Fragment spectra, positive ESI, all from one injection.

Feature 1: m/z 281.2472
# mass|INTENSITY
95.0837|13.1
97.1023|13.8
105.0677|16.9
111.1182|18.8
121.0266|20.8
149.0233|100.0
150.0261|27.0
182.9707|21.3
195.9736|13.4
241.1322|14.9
Ion formula probably C18H33O2+. Some main peaks are unassigned, so the spectrum may be mixed. Observed at 639 s.

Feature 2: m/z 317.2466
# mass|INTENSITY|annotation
123.0436|32.5|C7H7O2+
137.0583|6.2|C8H9O2+
193.1218|100.0|C12H17O2+
194.1266|16.3|
Likely formula C21H32O2 ([M+H]+, ion C21H33O2+). (p = 0.80). Observed at 640 s.
Structure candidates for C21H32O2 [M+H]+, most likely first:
  cannbigerol, CCCCCc1cc(O)c(CC=C(C)CCC=C(C)C)c(O)c1, p=20%
  CCCCCc1cc(O)c2c(c1)OC(C)(C)CCCC(C)=CC2, p=4%
  CCCCCc1cc(O)c2c(c1)OC1(C)CCCC(C)(C)C1C2, p=3%
  other, p=73%

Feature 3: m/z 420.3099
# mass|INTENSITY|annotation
119.0498|12.0|
123.0434|17.0|C7H7O2+
136.0751|100.0|C8H10NO+
137.0771|19.7|
147.0436|10.5|C9H7O2+
155.0109|13.7|
165.0544|82.3|C9H9O3+
182.0791|59.8|
271.0984|11.0|
341.2037|9.5|
Likely Tyr-C16:0, CCCCCCCCCCCCCCCC(=O)NC(Cc1ccc(O)cc1)C(=O)O or a close isomer (C25H41NO4, [M+H]+). Likely class: Carboxylic acids and derivatives. (p = 0.74). Observed at 657 s.
Structure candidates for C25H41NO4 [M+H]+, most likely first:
  Tyr-C16:0, CCCCCCCCCCCCCCCC(=O)NC(Cc1ccc(O)cc1)C(=O)O, p=34%
  ethyl 3-(4-hydroxyphenyl)-2-(tetradecanoylamino)propanoate, CCCCCCCCCCCCCC(=O)NC(Cc1ccc(O)cc1)C(=O)OCC, p=4%
  other, p=62%

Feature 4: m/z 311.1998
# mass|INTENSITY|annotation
195.1161|34.6|C15H15+
205.1009|33.6|
208.0890|26.0|
219.1141|26.9|
222.1026|27.2|C16H14O+•
223.1113|100.0|C16H15O+
237.1251|18.6|C17H17O+
241.1219|24.6|C16H17O2+
293.1904|18.6|C21H25O+
311.2009|34.0|C21H27O2+ (precursor)
Likely Cannabinol, CCCCCc1cc(O)c2c(c1)OC(C)(C)c1ccc(C)cc1-2 or a close isomer (C21H26O2, [M+H]+). (p = 0.89). Observed at 670 s.
Structure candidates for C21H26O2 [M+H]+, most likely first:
  Cannabinol, CCCCCc1cc(O)c2c(c1)OC(C)(C)c1ccc(C)cc1-2, p=22%
  2,4,6-trimethyl-3-pentyl-6H-benzo[c]chromen-1-ol, CCCCCc1c(C)c(O)c2c(c1C)OC(C)c1ccccc1-2, p=7%
  other, p=71%

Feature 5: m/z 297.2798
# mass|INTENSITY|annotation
93.0701|32.7|C7H9+
95.0851|30.0|C7H11+
107.0850|59.7|C8H11+
109.1007|26.6|C8H13+
111.0797|36.0|C7H11O+
121.1009|77.2|C9H13+
135.1162|100.0|C10H15+
149.1315|77.6|C11H17+
163.1474|29.7|C12H19+
247.2416|33.9|C18H31+
A weak lead: FA 18:1 methyl ester, C19H36O2, [M+H]+. (p = 0.57). Observed at 715 s.

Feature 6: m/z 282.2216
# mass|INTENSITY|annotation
93.0564|6.1|
106.0648|9.8|C7H8N+
134.0954|94.6|C9H12N+
135.1148|6.8|
149.0228|10.7|
210.1275|13.4|C15H16N+
211.1360|11.5|C15H17N+•
212.1375|5.5|
231.9035|5.5|
282.2215|100.0|C20H28N+ (precursor)
Likely DBDPA, CC(C)(C)c1ccc(Nc2ccc(C(C)(C)C)cc2)cc1 or a close isomer (C20H27N, [M+H]+). Likely class: Benzene and substituted derivatives. (p = 0.74). Observed at 734 s.
Structure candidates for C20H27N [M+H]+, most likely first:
  DBDPA, CC(C)(C)c1ccc(Nc2ccc(C(C)(C)C)cc2)cc1, p=45%
  N-phenyl-4-(2,4,4-trimethylpentan-2-yl)aniline, CC(C)(C)CC(C)(C)c1ccc(Nc2ccccc2)cc1, p=13%
  other, p=42%

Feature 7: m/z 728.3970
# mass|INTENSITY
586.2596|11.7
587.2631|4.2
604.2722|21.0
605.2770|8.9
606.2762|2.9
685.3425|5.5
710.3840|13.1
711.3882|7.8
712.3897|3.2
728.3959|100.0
Neutral losses: H2O to 710.3840. Observed at 739 s.

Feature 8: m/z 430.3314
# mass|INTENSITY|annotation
120.0812|100.0|C8H10N+
121.0831|16.0|
131.0504|7.5|
149.0594|4.1|C9H9O2+
163.1472|4.3|C12H19+
166.0864|59.3|C9H12NO2+
167.0889|7.5|
427.3247|4.6|
Composition C27H44NO3+; not identified further. A better scan would help confirm this. (p = 0.96). Observed at 745 s.

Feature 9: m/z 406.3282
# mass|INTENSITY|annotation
74.9465|7.3|
127.0503|7.2|
149.0374|8.4|
158.9898|7.3|
171.0530|7.2|
187.0233|6.8|
316.7950|6.9|
360.3228|100.0|C24H42NO+
361.3256|20.7|
406.3274|36.1|C25H44NO3+ (precursor)
Ion formula probably C25H44NO3+. A better scan would help confirm this. (p = 0.79). Observed at 753 s.

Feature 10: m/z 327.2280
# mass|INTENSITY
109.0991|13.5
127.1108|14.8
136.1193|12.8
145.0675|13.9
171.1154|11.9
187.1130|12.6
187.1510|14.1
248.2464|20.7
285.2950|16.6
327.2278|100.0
Ion formula probably C20H32NaO2+. A better scan would help confirm this. Observed at 753 s.

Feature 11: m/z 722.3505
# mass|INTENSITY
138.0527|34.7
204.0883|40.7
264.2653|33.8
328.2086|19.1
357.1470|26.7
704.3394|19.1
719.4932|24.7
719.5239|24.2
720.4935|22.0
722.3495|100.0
Neutral losses: H2O to 704.3394. Observed at 763 s.

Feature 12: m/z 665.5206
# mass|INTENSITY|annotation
140.0671|7.9|
275.1719|7.9|
295.8959|7.9|
312.2926|11.4|
339.2787|7.8|
487.4678|8.1|C30H63O4+
506.4895|9.3|C33H64NO2+
524.5019|100.0|C33H66NO3+
525.5042|61.6|
526.5101|13.9|
Ion formula probably C35H74N2O7P+. (p = 0.57). Observed at 766 s.

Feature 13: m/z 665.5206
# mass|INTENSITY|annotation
107.0800|9.8|
137.1489|10.7|
269.1152|9.9|
312.2907|41.0|
363.1952|11.2|
506.4955|24.0|
524.5019|100.0|C33H66NO3+
525.5035|37.1|
526.5115|11.8|
631.1730|18.8|
A weak lead: PE-Cer 33:0;O3, C35H73N2O7P, [M+H]+. (p = 0.56). Observed at 773 s.

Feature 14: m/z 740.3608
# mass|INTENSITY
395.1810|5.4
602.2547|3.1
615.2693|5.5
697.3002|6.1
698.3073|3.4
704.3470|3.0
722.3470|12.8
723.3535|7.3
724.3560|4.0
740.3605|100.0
Neutral losses: H2O to 722.3470. Observed at 791 s.

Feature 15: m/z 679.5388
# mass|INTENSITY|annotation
111.1245|9.9|
326.2993|10.6|
349.1753|15.2|
351.2465|13.7|
520.5065|12.8|C34H66NO2+
538.5192|100.0|C34H68NO3+
539.5204|66.1|
640.2016|10.0|
641.1865|18.6|
677.4412|15.5|
Probably PE-Cer 34:0;O3, C36H75N2O7P, as [M+H]+. (p = 0.71). Observed at 799 s.

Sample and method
Organisms in the study include: Homo sapiens, Rattus norvegicus
Instrument: maXis
Preparation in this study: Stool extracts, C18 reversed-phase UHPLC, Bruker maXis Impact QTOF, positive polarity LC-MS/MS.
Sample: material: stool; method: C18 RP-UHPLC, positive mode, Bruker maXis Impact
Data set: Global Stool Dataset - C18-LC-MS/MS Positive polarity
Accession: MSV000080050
